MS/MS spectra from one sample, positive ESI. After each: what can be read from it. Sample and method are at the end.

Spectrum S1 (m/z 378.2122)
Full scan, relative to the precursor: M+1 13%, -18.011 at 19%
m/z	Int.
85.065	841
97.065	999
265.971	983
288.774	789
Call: Best ion formula, uncertain: C17H32NO8+. A better scan would help confirm this. RT = 690 s Collision energy 30.
Peaks:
97.065 = C6H9O+
85.065 = C5H9O+

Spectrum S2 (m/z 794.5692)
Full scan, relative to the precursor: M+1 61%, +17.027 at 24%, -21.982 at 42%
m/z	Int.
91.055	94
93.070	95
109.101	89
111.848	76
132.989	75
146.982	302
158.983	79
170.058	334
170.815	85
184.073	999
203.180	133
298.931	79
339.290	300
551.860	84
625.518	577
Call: Likely formula C45H80NO8P ([M+H]+, ion C45H81NO8P+). Likely class: Glycerophospholipids. RT = 690 s Collision energy 30.
Chance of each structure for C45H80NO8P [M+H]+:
PE-NMe2(18:1(9Z)/20:4(5Z,8Z,11Z,14Z)), CCCCCC=CCC=CCC=CCC=CCCCC(=O)OC(COC(=O)CCCCCCCC=CCCCCCCCC)COP(=O)(O)OCCN(C)C, p=30%
PE-NMe2(20:4(5Z,8Z,11Z,14Z)/18:1(9Z)), CCCCCC=CCC=CCC=CCC=CCCCC(=O)OCC(COP(=O)(O)OCCN(C)C)OC(=O)CCCCCCCC=CCCCCCCCC, p=19%
not listed, p=51%
Peaks:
625.518 = C41H69O4+
339.290 = C21H39O3+
203.180 = C15H23+
184.073 = C5H15NO4P+
170.058 = C4H13NO4P+
158.983 = C5H4O4P+
109.101 = C8H13+
93.070 = C7H9+
91.055 = C7H7+

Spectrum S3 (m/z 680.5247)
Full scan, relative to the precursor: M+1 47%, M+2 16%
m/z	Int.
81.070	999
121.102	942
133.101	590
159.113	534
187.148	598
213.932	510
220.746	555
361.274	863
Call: Best ion formula, uncertain: C43H70NO5+. RT = 690 s Collision energy 30.
Peaks:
361.274 = C23H37O3+
187.148 = C14H19+
133.101 = C10H13+
121.102 = C9H13+
81.070 = C6H9+

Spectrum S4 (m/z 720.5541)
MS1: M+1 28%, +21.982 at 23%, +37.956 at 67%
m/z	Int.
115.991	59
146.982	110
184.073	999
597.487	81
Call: A weak lead: PC 31:0, C39H78NO8P, [M+H]+. RT = 690 s Collision energy 30.
Peaks:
184.073 = C5H15NO4P+

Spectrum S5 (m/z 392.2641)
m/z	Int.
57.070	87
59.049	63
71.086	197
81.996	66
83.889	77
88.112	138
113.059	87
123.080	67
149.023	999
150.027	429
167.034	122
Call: Low-mass fragments fit 123.080 C8H11O+, 88.112 C5H14N+, 71.086 C5H11+, 59.049 C3H7O+, 57.070 C4H9+. No formula scored well. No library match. The spectrum may be mixed. RT = 691 s Collision energy 30.

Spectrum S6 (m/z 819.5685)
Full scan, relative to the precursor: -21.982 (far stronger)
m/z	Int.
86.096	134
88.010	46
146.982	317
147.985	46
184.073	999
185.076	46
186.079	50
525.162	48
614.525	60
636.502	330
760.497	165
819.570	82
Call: Best ion formula, uncertain: C45H82NNaO8P+. What was isolated is the M+1 isotope of that ion. RT = 691 s Collision energy 30.

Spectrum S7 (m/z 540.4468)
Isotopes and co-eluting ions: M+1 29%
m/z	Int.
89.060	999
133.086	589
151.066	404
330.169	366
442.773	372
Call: Tentatively CCCCCCCCCCCCCCOCCOCCOCCOCCOCCOCCOCCO or a related isomer (C28H58O8, [M+NH4]+). Likely class: Organooxygen compounds. A better scan would help confirm this. RT = 691 s Collision energy 30.
Chance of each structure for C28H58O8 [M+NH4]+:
CCCCCCCCCCCCCCOCCOCCOCCOCCOCCOCCOCCO, p=53%
not listed, p=47%

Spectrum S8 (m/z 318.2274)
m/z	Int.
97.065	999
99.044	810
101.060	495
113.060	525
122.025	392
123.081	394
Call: Best ion formula, uncertain: C16H32NO5+. The spectrum may be mixed. RT = 691 s Collision energy 30.
Peaks:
113.060 = C6H9O2+
101.060 = C5H9O2+
99.044 = C5H7O2+
97.065 = C6H9O+

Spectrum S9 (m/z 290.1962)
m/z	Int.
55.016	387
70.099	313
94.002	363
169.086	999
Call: Best ion formula, uncertain: C14H28NO5+. A better scan would help confirm this. Much of the strong signal is not assigned to this ion. The spectrum may be mixed. RT = 691 s Collision energy 30.

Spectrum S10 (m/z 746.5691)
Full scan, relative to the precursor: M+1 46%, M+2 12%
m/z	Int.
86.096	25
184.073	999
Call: Likely formula C41H80NO8P ([M+H]+, ion C41H81NO8P+). Likely class: Glycerophospholipids. RT = 691 s Collision energy 30.
Peaks:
184.073 = C5H15NO4P+

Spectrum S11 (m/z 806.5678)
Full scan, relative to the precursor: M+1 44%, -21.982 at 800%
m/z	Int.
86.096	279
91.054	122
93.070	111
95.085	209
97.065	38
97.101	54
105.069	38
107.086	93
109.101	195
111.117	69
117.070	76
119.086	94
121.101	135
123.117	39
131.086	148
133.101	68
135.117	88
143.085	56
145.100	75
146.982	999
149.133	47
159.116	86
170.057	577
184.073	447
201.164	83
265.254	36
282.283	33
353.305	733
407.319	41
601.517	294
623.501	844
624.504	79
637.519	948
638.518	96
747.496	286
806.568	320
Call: Best ion formula, uncertain: C44H82NNaO8P+. Likely class: Glycerophospholipids. A better scan would help confirm this. RT = 692 s Collision energy 30.
Peaks:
806.568 = C44H82NNaO8P+ precursor
637.519 = C42H69O4+
353.305 = C22H41O3+
159.116 = C12H15+
149.133 = C11H17+
146.982 = C2H5NaO4P+
145.100 = C11H13+
143.085 = C11H11+
135.117 = C10H15+
133.101 = C10H13+
131.086 = C10H11+
121.101 = C9H13+
119.086 = C9H11+
117.070 = C9H9+
111.117 = C8H15+
109.101 = C8H13+
107.086 = C8H11+
97.101 = C7H13+
95.085 = C7H11+
93.070 = C7H9+
91.054 = C7H7+
86.096 = C5H12N+

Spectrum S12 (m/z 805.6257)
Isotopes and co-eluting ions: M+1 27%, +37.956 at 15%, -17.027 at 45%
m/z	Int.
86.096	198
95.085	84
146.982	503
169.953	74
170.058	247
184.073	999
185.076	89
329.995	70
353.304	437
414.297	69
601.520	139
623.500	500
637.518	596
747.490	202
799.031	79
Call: Low-mass fragments fit 95.085 C7H11+, 86.096 C5H12N+. No formula scored well. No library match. RT = 692 s Collision energy 30.

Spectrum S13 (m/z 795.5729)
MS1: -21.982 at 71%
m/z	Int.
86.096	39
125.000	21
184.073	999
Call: Tentatively PE-NMe2(18:3(6Z,9Z,12Z)/20:2(11Z,14Z)), CCCCCC=CCC=CCC=CCCCCC(=O)OCC(COP(=O)(O)OCCN(C)C)OC(=O)CCCCCCCCCC=CCC=CCCCCC or a related isomer (C45H80NO8P, [M+H]+). Likely class: Glycerophospholipids. What was isolated is the M+1 isotope of that ion. RT = 692 s Collision energy 30.

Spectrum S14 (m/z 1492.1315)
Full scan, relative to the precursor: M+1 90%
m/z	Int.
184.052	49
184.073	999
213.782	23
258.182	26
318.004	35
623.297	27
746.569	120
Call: Likely the lipid PC 33:1 (C41H80NO8P, [2M+H]+). Another ion of the same compound would help confirm this. RT = 692 s Collision energy 30.
Peaks:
184.073 = C5H15NO4P+

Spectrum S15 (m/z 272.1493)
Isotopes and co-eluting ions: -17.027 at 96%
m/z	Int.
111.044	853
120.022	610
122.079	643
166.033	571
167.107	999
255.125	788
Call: Ion formula C13H22NO5+; adduct and structure open. A better scan would help confirm this. RT = 692 s Collision energy 30.

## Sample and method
Source: Caenorhabditis elegans
MS platform: Thermo Orbitrap ID-X Tribrid
Medium: NGM plates with OP50, 51 mM NaCl
Material: whole worms (day 1 adults)
Method: positive mode lipidomics, C18
Time: day 1 adult
Genotype: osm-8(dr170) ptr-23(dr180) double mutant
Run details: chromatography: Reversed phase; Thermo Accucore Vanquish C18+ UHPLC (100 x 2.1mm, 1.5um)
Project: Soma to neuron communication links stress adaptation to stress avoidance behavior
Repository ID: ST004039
